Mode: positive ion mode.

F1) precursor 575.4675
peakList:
  - [93.0716, 13, "C7H9+"]
  - [95.0874, 20, "C7H11+"]
  - [109.1021, 30, "C8H13+"]
  - [119.0868, 21, "C9H11+"]
  - [121.1023, 29, "C9H13+"]
  - [123.0431, 17]
  - [123.1179, 18, "C9H15+"]
  - [133.1039, 20, "C10H13+"]
  - [135.1188, 19, "C10H15+"]
  - [137.0592, 14]
  - [137.0975, 46, "C9H13O+"]
  - [139.1140, 28, "C9H15O+"]
  - [147.1189, 21, "C11H15+"]
  - [149.1343, 23, "C11H17+"]
  - [151.1137, 17, "C10H15O+"]
  - [161.1326, 18, "C12H17+"]
  - [163.1480, 13, "C12H19+"]
  - [165.1289, 23, "C11H17O+"]
  - [175.1479, 14]
  - [181.1247, 12, "C11H17O2+"]
  - [237.1105, 12]
  - [245.2289, 17, "C18H29+"]
  - [249.2237, 28, "C17H29O+"]
  - [263.2388, 28, "C18H31O+"]
  - [277.2179, 100, "C18H29O2+"]
  - [295.2293, 63, "C18H31O3+"]
  - [329.1544, 15]
  - [573.4851, 21]
Which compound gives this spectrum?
Likely formula C36H62O5 ([M+H]+, ion C36H63O5+). (p = 0.73). RT = 620 s

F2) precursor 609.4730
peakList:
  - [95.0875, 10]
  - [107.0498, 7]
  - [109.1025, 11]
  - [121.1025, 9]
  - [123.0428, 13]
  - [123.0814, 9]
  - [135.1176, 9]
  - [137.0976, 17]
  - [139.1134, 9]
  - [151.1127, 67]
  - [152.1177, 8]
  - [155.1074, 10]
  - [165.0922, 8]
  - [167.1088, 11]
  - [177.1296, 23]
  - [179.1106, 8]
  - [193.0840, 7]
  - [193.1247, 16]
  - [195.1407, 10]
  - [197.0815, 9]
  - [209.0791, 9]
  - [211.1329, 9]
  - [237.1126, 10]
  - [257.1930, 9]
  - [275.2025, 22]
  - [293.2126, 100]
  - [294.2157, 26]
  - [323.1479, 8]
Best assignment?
Tentative composition C32H67NO7P+. The selected precursor is its M+1 isotope peak. (p = 0.62). RT = 596 s

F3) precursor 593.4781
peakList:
  - [71.0868, 4, "C5H11+"]
  - [95.0872, 9, "C7H11+"]
  - [99.0823, 13, "C6H11O+"]
  - [109.1024, 6, "C8H13+"]
  - [119.0865, 4]
  - [121.1021, 4, "C9H13+"]
  - [123.0422, 6]
  - [133.1018, 6, "C10H13+"]
  - [135.1184, 6, "C10H15+"]
  - [137.0580, 4]
  - [137.0975, 5, "C9H13O+"]
  - [149.1338, 6, "C11H17+"]
  - [151.1132, 39, "C10H15O+"]
  - [152.1174, 5]
  - [155.1081, 21, "C9H15O2+"]
  - [159.1202, 6]
  - [167.1450, 10, "C11H19O+"]
  - [177.1289, 15, "C12H17O+"]
  - [195.1398, 46, "C12H19O2+"]
  - [196.1432, 5]
  - [247.2086, 4]
  - [275.2022, 17, "C18H27O2+"]
  - [293.2133, 100, "C18H29O3+"]
  - [294.2166, 18]
  - [311.2269, 4]
  - [315.1963, 5, "C20H27O3+"]
  - [575.4656, 6]
  - [590.4471, 4]
Which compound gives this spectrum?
Tentative composition C36H65O6+. (p = 0.81). RT = 595 s

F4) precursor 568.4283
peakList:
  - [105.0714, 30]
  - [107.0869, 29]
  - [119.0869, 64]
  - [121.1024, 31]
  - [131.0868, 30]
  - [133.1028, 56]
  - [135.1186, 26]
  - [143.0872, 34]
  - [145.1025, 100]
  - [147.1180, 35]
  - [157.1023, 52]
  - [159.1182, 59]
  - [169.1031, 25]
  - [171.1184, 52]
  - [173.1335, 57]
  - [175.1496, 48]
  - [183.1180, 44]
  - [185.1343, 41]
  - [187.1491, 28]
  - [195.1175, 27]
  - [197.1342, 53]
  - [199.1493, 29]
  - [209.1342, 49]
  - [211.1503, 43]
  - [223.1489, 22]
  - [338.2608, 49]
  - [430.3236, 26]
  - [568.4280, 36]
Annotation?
Small ions: 143.0872 C11H11+, 135.1186 C10H15+, 133.1028 C10H13+, 119.0869 C9H11+, 107.0869 C8H11+, 105.0714 C8H9+. RT = 576 s

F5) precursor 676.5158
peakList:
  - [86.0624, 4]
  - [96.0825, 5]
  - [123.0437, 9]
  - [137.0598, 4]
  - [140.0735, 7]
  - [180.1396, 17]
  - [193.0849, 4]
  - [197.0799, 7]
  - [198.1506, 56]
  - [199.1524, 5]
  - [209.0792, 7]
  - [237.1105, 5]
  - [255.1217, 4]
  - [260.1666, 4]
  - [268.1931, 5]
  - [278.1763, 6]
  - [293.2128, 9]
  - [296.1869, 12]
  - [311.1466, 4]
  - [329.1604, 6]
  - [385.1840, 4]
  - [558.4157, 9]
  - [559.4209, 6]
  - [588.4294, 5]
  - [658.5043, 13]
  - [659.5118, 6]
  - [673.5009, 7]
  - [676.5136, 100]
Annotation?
Losses from the precursor: H2O to 658.5043. Small ions: 140.0735 C7H10NO2+, 96.0825 C6H10N+, 86.0624 C4H8NO+. Tentative formulas, best first: C38H71NNaO7+ (96% of fragment height). RT = 619 s

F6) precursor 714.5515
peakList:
  - [233.2286, 3]
  - [245.2285, 4, "C18H29+"]
  - [250.2546, 9, "C17H32N+"]
  - [262.2547, 100, "C18H32N+"]
  - [263.2577, 20]
  - [272.2601, 6, "C16H34NO2+"]
  - [280.2651, 12, "C18H34NO+"]
  - [504.4796, 5, "C33H62NO2+"]
  - [516.4783, 24, "C34H62NO2+"]
  - [517.4817, 9]
  - [518.4935, 5, "C34H64NO2+"]
  - [534.4887, 17, "C34H64NO3+"]
  - [535.4931, 6]
  - [696.5406, 8, "C40H74NO8+ (H2O lost)"]
Best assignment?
Tentatively the lipid HexCer 34:2;O3 (C40H75NO9, [M+H]+). (p = 0.53). RT = 589 s

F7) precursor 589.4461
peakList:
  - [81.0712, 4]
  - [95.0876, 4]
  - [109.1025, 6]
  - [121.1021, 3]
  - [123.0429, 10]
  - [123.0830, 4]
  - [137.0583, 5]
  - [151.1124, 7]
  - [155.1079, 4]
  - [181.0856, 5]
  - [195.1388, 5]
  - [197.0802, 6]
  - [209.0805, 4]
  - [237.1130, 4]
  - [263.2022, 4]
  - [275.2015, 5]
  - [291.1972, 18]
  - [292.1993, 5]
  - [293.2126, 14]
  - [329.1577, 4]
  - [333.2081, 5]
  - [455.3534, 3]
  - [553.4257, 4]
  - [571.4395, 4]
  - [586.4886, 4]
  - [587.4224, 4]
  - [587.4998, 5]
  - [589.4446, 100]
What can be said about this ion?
Losses from the precursor: H2O to 571.4395, 2 H2O to 553.4257. Small ions: 123.0830 C8H11O+, 109.1025 C8H13+, 95.0876 C7H11+, 81.0712 C6H9+. RT = 594 s

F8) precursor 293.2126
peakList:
  - [79.0551, 3]
  - [81.0358, 10, "C5H5O+"]
  - [95.0500, 15, "C6H7O+"]
  - [96.0542, 4]
  - [105.0728, 4]
  - [109.1014, 3]
  - [123.0436, 9, "C7H7O2+"]
  - [123.0808, 5, "C8H11O+"]
  - [123.1150, 3]
  - [149.0957, 4]
  - [149.1407, 4]
  - [151.1137, 100, "C10H15O+"]
  - [152.1149, 10]
  - [165.0957, 3]
  - [177.1283, 6, "C12H17O+"]
  - [179.0706, 30, "C10H11O3+"]
  - [207.0987, 4]
  - [235.0951, 13]
  - [235.1334, 5, "C14H19O3+ (C4H10 lost)"]
  - [237.1101, 22]
  - [249.1120, 5]
  - [291.1176, 3]
  - [291.1580, 4]
  - [293.2150, 4, "C18H29O3+ (precursor)"]
Identity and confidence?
Likely formula C18H28O3 ([M+H]+, ion C18H29O3+). (p = 0.72). RT = 577 s

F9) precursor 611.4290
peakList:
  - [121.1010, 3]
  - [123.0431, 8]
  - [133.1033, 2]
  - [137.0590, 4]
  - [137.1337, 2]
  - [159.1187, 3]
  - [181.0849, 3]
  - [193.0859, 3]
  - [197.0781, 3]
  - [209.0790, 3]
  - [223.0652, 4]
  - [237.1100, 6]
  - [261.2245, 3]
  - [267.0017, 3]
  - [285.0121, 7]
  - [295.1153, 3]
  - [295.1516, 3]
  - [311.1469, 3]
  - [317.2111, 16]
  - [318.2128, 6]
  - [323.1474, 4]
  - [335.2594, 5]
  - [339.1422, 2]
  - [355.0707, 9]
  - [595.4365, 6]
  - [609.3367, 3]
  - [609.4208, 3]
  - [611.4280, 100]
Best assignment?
Small ions: 159.1187 C12H15+. RT = 566 s

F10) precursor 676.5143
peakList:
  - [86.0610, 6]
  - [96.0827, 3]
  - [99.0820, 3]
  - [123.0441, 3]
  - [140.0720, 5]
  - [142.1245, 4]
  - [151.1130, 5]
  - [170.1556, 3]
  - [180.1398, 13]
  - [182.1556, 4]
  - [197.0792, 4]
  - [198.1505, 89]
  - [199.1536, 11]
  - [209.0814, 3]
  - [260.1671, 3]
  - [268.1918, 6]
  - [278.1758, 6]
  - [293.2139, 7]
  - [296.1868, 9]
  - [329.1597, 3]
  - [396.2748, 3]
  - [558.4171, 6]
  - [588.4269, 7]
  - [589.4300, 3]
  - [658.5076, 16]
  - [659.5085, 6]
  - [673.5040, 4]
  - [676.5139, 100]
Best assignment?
Losses from the precursor: H2O to 658.5076. Small ions: 86.0610 C4H8NO+. RT = 622 s

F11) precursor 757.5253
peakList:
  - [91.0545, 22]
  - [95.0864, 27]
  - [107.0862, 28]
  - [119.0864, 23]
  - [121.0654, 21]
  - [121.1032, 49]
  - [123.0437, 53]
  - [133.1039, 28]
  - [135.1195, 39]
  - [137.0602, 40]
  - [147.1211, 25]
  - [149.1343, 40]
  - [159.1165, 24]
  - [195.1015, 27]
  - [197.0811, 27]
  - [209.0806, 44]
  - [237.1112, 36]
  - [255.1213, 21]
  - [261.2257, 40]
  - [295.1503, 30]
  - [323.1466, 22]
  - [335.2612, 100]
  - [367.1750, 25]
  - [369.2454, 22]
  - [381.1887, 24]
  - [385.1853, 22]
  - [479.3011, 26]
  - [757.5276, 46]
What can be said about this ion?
Small ions: 149.1343 C11H17+, 135.1195 C10H15+, 121.1032 C9H13+. RT = 603 s

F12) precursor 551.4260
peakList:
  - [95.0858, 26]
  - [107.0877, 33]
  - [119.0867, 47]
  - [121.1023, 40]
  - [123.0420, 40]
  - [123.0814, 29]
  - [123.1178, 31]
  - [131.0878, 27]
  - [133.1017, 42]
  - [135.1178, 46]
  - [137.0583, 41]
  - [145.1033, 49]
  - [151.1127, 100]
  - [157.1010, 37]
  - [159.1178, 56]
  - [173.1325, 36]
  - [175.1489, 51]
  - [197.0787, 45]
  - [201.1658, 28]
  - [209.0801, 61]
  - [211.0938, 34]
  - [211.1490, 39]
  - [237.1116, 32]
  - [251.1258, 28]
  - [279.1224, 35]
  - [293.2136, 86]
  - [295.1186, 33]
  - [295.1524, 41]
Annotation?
Small ions: 145.1033 C11H13+, 107.0877 C8H11+. RT = 594 s

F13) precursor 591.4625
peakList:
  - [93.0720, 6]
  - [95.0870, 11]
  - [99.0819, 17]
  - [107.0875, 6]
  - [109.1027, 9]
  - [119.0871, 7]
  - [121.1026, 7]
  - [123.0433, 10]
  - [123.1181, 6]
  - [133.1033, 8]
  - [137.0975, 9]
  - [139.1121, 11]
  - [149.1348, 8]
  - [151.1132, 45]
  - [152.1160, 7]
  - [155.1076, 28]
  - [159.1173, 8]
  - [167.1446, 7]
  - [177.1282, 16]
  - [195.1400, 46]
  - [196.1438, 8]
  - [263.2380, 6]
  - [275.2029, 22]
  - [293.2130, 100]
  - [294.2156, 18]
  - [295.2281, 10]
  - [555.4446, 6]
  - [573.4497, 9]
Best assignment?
Small ions: 149.1348 C11H17+, 121.1026 C9H13+, 119.0871 C9H11+, 109.1027 C8H13+, 107.0875 C8H11+, 95.0870 C7H11+, 93.0720 C7H9+. RT = 577 s

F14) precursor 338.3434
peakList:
  - [69.0711, 51, "C5H9+"]
  - [81.0714, 38, "C6H9+"]
  - [83.0871, 95, "C6H11+"]
  - [86.0610, 19, "C4H8NO+"]
  - [93.0712, 54, "C7H9+"]
  - [95.0868, 71, "C7H11+"]
  - [97.0661, 57, "C6H9O+"]
  - [97.1025, 100, "C7H13+"]
  - [100.0769, 54, "C5H10NO+"]
  - [107.0871, 54, "C8H11+"]
  - [109.1025, 52, "C8H13+"]
  - [111.0815, 55, "C7H11O+"]
  - [111.1181, 42, "C8H15+"]
  - [114.0927, 53, "C6H12NO+"]
  - [121.1024, 69, "C9H13+"]
  - [123.1184, 24, "C9H15+"]
  - [125.0972, 40, "C8H13O+"]
  - [128.1081, 39, "C7H14NO+"]
  - [135.1183, 86, "C10H15+"]
  - [139.1130, 33, "C9H15O+"]
  - [142.1243, 21, "C8H16NO+"]
  - [149.1339, 69, "C11H17+"]
  - [156.1398, 19, "C9H18NO+"]
  - [163.1496, 39, "C12H19+"]
  - [296.3322, 25, "C20H42N+ (C2H2O lost)"]
  - [303.3065, 41, "C22H39+ (H2O + NH3 lost)"]
  - [321.3171, 38, "C22H41O+ (NH3 lost)"]
  - [338.3434, 69, "C22H44NO+ (precursor)"]
Identity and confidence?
Likely formula C22H43NO ([M+H]+, ion C22H44NO+). Likely class: Fatty Acyls. (p = 0.96). RT = 579 s

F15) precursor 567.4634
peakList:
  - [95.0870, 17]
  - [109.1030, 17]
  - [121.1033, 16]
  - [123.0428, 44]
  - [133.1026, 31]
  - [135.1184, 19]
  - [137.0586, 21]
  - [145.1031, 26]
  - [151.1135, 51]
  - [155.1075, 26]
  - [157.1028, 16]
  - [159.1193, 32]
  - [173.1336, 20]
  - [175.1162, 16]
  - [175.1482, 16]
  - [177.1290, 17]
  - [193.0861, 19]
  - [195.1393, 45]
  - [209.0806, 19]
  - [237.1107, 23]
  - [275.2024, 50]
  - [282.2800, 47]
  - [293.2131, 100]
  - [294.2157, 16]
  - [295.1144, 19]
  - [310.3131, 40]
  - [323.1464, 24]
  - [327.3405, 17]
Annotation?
Small ions: 145.1031 C11H13+, 135.1184 C10H15+, 121.1033 C9H13+, 109.1030 C8H13+, 95.0870 C7H11+. RT = 596 s

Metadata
Source given for the study: food metagenome
Mass spectrometer: maXis
Run details: extract: ethanol; material: food and beverage; method: C18 RP-UHPLC, Bruker maXis Impact Q-TOF, positive mode LC-MS/MS
Dataset: Global Foodomics dataset 3500
Accession: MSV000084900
